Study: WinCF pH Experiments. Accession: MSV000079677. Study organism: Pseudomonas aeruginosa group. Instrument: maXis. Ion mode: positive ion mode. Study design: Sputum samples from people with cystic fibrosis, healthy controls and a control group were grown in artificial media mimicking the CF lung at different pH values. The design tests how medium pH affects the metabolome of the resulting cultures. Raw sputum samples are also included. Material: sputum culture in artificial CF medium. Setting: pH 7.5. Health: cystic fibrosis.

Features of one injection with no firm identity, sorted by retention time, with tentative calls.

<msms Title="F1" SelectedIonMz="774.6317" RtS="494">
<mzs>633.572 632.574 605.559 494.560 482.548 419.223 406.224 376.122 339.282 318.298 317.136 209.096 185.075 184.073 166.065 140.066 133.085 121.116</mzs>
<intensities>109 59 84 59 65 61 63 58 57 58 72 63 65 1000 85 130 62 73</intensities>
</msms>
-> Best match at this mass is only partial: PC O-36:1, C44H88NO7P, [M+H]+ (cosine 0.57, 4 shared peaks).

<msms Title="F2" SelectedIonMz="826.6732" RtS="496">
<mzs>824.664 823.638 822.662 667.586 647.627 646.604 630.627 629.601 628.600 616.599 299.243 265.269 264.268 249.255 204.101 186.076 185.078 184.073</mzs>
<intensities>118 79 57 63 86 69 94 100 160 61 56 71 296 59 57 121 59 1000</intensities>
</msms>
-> Tentative composition C48H93NO7P+. This scan alone may not settle the call. Confidence 0.52.
Assigned peaks: 204.101: C12H14NO2+; 264.268: C18H34N+; 616.599: C41H78NO2+; 628.600: C42H78NO2+

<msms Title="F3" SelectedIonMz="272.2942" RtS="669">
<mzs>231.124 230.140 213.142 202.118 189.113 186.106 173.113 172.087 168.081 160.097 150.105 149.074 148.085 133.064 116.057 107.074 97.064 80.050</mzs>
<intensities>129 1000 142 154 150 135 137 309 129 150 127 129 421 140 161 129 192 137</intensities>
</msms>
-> No confident match or formula.

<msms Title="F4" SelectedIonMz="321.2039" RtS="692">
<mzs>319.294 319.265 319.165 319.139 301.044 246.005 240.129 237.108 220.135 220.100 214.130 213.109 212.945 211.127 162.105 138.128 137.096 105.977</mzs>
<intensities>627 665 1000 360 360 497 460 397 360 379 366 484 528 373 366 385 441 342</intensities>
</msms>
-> By mass alone: 138.128 C9H16N+.
